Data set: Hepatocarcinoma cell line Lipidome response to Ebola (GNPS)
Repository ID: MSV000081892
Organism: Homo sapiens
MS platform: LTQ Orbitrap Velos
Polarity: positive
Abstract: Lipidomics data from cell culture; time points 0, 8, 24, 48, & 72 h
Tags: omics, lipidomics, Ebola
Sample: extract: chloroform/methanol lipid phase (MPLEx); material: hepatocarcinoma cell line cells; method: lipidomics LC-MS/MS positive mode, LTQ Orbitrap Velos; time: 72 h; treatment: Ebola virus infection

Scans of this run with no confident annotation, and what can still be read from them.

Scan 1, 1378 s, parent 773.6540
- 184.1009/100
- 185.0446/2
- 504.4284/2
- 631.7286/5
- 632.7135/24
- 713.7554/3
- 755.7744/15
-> Tentatively the lipid PE-Cer 42:1;O2 (C44H89N2O6P, [M+H]+). A better scan would help confirm this.

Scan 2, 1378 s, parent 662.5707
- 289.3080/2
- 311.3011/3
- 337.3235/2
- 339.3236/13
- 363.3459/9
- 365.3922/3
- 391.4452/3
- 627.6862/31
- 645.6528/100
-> Ion formula probably C41H76NO5+. A better scan would help confirm this. Some main peaks are unassigned, so the spectrum may be mixed.

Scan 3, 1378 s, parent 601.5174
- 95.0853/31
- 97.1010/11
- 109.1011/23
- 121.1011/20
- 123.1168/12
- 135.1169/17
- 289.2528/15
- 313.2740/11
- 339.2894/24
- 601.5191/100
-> Likely formula C39H70O5 ([M+H-H2O]+, ion C39H69O4+). Class: Glycerolipids.
Fragment ions: 95.0853: C7H11+; 97.1010: C7H13+; 109.1011: C8H13+; 121.1011: C9H13+; 123.1168: C9H15+; 135.1169: C10H15+; 289.2528: C20H33O+; 313.2740: C19H37O3+; 339.2894: C21H39O3+; 601.5191: C39H69O4+ (precursor)

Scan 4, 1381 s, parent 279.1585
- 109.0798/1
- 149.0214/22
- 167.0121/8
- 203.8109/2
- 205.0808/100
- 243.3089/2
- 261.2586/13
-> Ion formula C16H23O4+; adduct and structure open. A better scan would help confirm this. Some main peaks are unassigned, so the spectrum may be mixed.

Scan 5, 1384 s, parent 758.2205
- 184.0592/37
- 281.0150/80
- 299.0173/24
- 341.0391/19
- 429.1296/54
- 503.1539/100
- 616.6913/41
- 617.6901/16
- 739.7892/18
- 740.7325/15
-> Likely siloxane background ion. A better scan would help confirm this.

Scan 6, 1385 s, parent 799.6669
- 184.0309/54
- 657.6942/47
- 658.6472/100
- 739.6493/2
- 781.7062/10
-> Ion formula probably C46H92N2O6P+.
Fragment ions: 658.6472: C44H84NO2+

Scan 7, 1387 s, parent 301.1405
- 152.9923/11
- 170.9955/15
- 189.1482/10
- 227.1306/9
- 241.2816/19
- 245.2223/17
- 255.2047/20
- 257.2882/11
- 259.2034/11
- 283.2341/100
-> Ion formula probably C16H22NaO4+. Some main peaks are unassigned, so the spectrum may be mixed.

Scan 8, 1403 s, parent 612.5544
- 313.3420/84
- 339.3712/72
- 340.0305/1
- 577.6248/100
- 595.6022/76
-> Ion formula probably C37H74NO5+. Some main peaks are unassigned, so the spectrum may be mixed.

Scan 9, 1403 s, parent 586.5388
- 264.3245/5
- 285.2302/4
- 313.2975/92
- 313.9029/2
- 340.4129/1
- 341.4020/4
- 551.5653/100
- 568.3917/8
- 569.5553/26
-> Ion formula C35H72NO5+; adduct and structure open.

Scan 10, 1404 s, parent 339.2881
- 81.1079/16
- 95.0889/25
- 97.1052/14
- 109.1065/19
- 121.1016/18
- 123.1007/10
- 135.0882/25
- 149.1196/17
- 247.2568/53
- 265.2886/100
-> Ion formula probably C21H39O3+. May be an in-source fragment. Some main peaks are unassigned, so the spectrum may be mixed.

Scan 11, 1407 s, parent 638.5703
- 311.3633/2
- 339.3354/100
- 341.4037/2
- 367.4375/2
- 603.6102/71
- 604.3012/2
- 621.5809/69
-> Ion formula C39H76NO5+; adduct and structure open. A better scan would help confirm this. Some main peaks are unassigned, so the spectrum may be mixed.

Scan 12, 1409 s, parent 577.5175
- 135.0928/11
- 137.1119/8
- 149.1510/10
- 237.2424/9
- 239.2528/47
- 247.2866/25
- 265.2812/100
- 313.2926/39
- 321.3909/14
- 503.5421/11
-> Ion formula probably C37H69O4+. A better scan would help confirm this. Some main peaks are unassigned, so the spectrum may be mixed.

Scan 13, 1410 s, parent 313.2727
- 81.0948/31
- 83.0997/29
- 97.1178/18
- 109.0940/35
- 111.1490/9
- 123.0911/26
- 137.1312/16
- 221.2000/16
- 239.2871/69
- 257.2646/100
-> Ion formula probably C19H37O3+. A better scan would help confirm this. Some main peaks are unassigned, so the spectrum may be mixed.

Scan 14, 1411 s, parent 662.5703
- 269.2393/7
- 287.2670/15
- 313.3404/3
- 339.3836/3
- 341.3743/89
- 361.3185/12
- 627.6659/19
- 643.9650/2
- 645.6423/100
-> Ion formula C41H76NO5+; adduct and structure open. A better scan would help confirm this. Some main peaks are unassigned, so the spectrum may be mixed.

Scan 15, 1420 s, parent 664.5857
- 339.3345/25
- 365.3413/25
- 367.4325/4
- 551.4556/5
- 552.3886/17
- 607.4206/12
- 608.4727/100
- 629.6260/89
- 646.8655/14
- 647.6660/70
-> Ion formula probably C41H78NO5+. A better scan would help confirm this. Some main peaks are unassigned, so the spectrum may be mixed.

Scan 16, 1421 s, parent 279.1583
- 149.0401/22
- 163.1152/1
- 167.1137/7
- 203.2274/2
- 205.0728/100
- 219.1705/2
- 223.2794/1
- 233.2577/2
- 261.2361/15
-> Ion formula C16H23O4+; adduct and structure open. A better scan would help confirm this. Some main peaks are unassigned, so the spectrum may be mixed.

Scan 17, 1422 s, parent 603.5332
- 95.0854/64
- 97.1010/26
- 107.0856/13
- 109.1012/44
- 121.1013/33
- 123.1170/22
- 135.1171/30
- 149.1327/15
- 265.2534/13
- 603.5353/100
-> Likely formula C39H72O5 ([M+H-H2O]+, ion C39H71O4+).
Fragment ions: 95.0854: C7H11+; 97.1010: C7H13+; 107.0856: C8H11+; 109.1012: C8H13+; 121.1013: C9H13+; 123.1170: C9H15+; 135.1171: C10H15+; 149.1327: C11H17+; 265.2534: C18H33O+; 603.5353: C39H71O4+ (precursor)

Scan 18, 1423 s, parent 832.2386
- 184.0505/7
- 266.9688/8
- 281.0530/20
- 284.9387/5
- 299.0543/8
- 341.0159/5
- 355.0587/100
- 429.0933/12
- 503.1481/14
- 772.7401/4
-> Likely siloxane background ion. A better scan would help confirm this.

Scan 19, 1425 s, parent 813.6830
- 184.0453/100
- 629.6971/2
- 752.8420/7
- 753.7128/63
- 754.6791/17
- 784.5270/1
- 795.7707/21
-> Ion formula probably C47H94N2O6P+. A better scan would help confirm this.

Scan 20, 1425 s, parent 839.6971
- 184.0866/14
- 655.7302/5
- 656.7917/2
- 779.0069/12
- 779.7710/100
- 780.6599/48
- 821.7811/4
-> Ion formula probably C49H96N2O6P+. A better scan would help confirm this. Some main peaks are unassigned, so the spectrum may be mixed.

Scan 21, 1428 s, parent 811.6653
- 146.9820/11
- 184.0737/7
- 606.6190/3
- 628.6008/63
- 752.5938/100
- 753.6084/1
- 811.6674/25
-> Probably SM 40:0;O2, C45H93N2O6P, as [M+Na]+.
Fragment ions: 146.9820: C2H5NaO4P+; 752.5938: C42H84NNaO6P+ (C3H9N lost); 811.6674: C45H93N2NaO6P+ (precursor)

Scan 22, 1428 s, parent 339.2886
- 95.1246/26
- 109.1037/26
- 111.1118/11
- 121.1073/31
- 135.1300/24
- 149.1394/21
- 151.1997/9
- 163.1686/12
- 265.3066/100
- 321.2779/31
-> Ion formula probably C21H39O3+. Some main peaks are unassigned, so the spectrum may be mixed.

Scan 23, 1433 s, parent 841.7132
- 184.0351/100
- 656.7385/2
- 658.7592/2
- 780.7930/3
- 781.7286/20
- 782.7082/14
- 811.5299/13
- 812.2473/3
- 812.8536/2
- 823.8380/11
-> Ion formula probably C49H98N2O6P+. A better scan would help confirm this.

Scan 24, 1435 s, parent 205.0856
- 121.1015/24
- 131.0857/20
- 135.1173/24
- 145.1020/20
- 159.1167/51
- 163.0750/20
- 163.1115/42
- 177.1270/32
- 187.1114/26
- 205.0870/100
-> Ion formula probably C12H13O3+. A better scan would help confirm this.

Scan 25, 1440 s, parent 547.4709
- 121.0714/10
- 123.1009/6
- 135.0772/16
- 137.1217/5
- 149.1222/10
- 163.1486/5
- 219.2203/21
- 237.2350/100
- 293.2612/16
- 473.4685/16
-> Ion formula probably C35H63O4+. A better scan would help confirm this. Some main peaks are unassigned, so the spectrum may be mixed.

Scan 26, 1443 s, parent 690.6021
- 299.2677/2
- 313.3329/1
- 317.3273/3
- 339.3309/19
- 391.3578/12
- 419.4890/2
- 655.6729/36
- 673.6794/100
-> Ion formula probably C43H80NO5+. Some main peaks are unassigned, so the spectrum may be mixed.

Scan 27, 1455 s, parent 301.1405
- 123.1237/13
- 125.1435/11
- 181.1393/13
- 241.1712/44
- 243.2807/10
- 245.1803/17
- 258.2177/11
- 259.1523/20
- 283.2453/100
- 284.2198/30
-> Ion formula C16H22NaO4+; adduct and structure open. Another ion of the same compound would help confirm this. Some main peaks are unassigned, so the spectrum may be mixed.

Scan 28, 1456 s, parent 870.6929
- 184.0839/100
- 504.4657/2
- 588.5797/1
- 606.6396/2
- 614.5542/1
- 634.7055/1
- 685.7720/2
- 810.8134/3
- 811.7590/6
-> Ion formula probably C50H97NO8P+. Some main peaks are unassigned, so the spectrum may be mixed.

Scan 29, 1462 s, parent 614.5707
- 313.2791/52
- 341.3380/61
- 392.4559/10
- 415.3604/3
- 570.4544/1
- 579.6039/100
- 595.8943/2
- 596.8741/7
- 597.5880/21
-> Ion formula C37H76NO5+; adduct and structure open. Some main peaks are unassigned, so the spectrum may be mixed.

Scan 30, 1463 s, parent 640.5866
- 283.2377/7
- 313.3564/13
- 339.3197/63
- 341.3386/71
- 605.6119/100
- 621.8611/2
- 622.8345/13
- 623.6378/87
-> Ion formula probably C39H78NO5+. A better scan would help confirm this. Some main peaks are unassigned, so the spectrum may be mixed.
